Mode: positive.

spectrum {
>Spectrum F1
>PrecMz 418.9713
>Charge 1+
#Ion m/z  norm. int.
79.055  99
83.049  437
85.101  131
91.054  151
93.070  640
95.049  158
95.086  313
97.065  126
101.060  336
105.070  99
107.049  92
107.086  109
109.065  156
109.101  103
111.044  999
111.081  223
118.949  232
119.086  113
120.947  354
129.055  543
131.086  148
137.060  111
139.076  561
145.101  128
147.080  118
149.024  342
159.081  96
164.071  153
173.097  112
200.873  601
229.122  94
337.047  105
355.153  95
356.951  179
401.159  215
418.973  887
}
Fragments with one fitting formula: 147.080 C10H11O+, 145.101 C11H13+, 139.076 C8H11O2+, 137.060 C8H9O2+, 131.086 C10H11+, 129.055 C6H9O3+, 119.086 C9H11+, 111.081 C7H11O+, 111.044 C6H7O2+, 109.101 C8H13+, 109.065 C7H9O+, 107.086 C8H11+, 107.049 C7H7O+, 105.070 C8H9+, 101.060 C5H9O2+, 97.065 C6H9O+, 95.086 C7H11+, 95.049 C6H7O+, 93.070 C7H9+, 91.054 C7H7+, 85.101 C6H13+, 83.049 C5H7O+, 79.055 C6H7+. Possible markers: 91.054 (benzyl or tropylium). Retention 348 s.

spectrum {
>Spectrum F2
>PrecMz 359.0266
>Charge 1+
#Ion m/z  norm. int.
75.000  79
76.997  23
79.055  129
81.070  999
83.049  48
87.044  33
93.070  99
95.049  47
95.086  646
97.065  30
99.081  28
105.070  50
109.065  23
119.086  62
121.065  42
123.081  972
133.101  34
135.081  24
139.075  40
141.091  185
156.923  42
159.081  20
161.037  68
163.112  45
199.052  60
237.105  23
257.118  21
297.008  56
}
Fragments with one fitting formula: 141.091 C8H13O2+, 123.081 C8H11O+, 119.086 C9H11+, 105.070 C8H9+, 95.086 C7H11+, 93.070 C7H9+, 81.070 C6H9+, 79.055 C6H7+. Retention 367 s.

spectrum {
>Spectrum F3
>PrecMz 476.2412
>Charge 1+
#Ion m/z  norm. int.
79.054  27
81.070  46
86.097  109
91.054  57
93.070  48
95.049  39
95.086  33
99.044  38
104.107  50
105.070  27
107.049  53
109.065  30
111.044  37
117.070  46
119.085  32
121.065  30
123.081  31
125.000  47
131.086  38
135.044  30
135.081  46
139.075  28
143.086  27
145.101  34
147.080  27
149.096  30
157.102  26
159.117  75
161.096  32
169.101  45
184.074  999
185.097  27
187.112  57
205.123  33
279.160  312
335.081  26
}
Tentatively the lipid LPC 14:4;O (C22H38NO8P, [M+H]+). (p = 0.53). Retention 360 s.
Peaks: 81.070 C6H9+ | 86.097 C5H12N+ | 91.054 C7H7+ | 93.070 C7H9+ | 104.107 C5H14NO+ | 107.049 C7H7O+ | 117.070 C9H9+ | 125.000 C2H6O4P+ | 135.081 C9H11O+ | 159.117 C12H15+ | 169.101 C13H13+ | 184.074 C5H15NO4P+ | 187.112 C13H15O+ | 279.160 C16H23O4+

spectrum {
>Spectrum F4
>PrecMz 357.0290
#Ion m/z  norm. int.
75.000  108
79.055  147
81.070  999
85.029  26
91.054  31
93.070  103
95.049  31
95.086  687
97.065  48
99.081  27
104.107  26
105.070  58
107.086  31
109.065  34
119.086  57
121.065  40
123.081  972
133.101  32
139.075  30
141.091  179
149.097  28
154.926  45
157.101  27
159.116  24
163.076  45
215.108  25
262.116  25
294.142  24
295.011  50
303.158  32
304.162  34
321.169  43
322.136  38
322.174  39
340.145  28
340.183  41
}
Fragments with one fitting formula: 141.091 C8H13O2+, 123.081 C8H11O+, 119.086 C9H11+, 105.070 C8H9+, 95.086 C7H11+, 93.070 C7H9+, 81.070 C6H9+, 79.055 C6H7+. Ranked ion formulas (unconfirmed): C16H15Cl2O5+ (score 0.21, explains 80%). Retention 367 s.

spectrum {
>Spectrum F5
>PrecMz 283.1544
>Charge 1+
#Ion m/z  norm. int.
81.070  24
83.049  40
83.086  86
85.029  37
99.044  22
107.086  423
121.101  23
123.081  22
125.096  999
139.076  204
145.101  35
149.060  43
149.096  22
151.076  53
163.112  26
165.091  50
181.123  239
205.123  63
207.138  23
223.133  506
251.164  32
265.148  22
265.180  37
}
C15H23O5+; most likely C15H22O5 as [M+H]+. No structure assigned. (p = 0.87). Retention 394 s.
Peaks: 83.049 C5H7O+ | 83.086 C6H11+ | 107.086 C8H11+ | 125.096 C8H13O+ | 139.076 C8H11O2+ | 149.060 C9H9O2+ | 151.076 C9H11O2+ | 165.091 C10H13O2+ | 181.123 C11H17O2+ | 205.123 C13H17O2+ | 223.133 C13H19O3+

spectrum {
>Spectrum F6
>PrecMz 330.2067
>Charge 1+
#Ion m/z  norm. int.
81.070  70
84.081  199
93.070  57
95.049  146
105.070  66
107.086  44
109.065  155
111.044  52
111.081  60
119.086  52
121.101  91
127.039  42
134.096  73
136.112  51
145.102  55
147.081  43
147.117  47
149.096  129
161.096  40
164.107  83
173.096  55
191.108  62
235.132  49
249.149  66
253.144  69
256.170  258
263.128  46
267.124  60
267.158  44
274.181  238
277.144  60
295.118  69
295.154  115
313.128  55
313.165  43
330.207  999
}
Best ion formula, uncertain: C20H28NO3+. (p = 0.77). Retention 358 s.
Peaks: 81.070 C6H9+ | 84.081 C5H10N+ | 93.070 C7H9+ | 95.049 C6H7O+ | 105.070 C8H9+ | 107.086 C8H11+ | 109.065 C7H9O+ | 111.044 C6H7O2+ | 111.081 C7H11O+ | 119.086 C9H11+ | 121.101 C9H13+ | 127.039 C6H7O3+ | 134.096 C9H12N+ | 136.112 C9H14N+ | 145.102 C11H13+ | 147.081 C10H11O+ | 147.117 C11H15+ | 149.096 C10H13O+ | 161.096 C11H13O+ | 164.107 C10H14NO+ | 173.096 C12H13O+ | 191.108 C12H15O2+ | 235.132 C14H19O3+ | 249.149 C15H21O3+ | 256.170 C17H22NO+ | 274.181 C17H24NO2+ | 330.207 precursor

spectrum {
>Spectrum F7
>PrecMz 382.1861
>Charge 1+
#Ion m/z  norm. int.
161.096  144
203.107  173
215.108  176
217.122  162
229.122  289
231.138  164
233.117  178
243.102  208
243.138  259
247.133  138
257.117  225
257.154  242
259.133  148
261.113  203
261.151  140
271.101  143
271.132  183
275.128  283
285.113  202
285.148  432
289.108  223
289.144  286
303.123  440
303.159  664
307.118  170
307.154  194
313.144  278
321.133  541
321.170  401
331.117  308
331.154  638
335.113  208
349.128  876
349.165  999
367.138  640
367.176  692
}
Best ion formula, uncertain: C19H28NO7+. (p = 0.69). Retention 334 s.
Peaks: 161.096 C11H13O+ | 203.107 C13H15O2+ | 215.108 C14H15O2+ | 217.122 C14H17O2+ | 229.122 C15H17O2+ | 231.138 C15H19O2+ | 233.117 C14H17O3+ | 243.138 C16H19O2+ | 247.133 C15H19O3+ | 257.117 C16H17O3+ | 257.154 C17H21O2+ | 259.133 C16H19O3+ | 261.113 C15H17O4+ | 275.128 C16H19O4+ | 285.113 C17H17O4+ | 285.148 C18H21O3+ | 289.108 C16H17O5+ | 289.144 C17H21O4+ | 303.123 C17H19O5+ | 303.159 C18H23O4+ | 307.118 C16H19O6+ | 307.154 C17H23O5+ | 321.133 C17H21O6+ | 321.170 C18H25O5+

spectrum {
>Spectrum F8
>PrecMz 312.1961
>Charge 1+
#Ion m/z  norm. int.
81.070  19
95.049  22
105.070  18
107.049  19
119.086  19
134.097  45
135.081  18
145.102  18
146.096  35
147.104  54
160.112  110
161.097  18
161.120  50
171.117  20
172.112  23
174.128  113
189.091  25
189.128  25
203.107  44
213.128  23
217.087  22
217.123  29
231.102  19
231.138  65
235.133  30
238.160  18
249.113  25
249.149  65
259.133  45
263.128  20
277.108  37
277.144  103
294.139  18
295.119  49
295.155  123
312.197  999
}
Fragments with one fitting formula: 174.128 C12H16N+, 172.112 C12H14N+, 171.117 C13H15+, 160.112 C11H14N+, 146.096 C10H12N+, 145.102 C11H13+, 135.081 C9H11O+, 134.097 C9H12N+, 119.086 C9H11+, 107.049 C7H7O+, 105.070 C8H9+, 95.049 C6H7O+, 81.070 C6H9+. Retention 373 s.

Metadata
Source given for the study: Ocean Environmental Samples
Acquired on: Q Exactive
Sample: method: Q Exactive
Data set: 220420 EcoHABMBARI0421 EnvMetabOrbi
Accession: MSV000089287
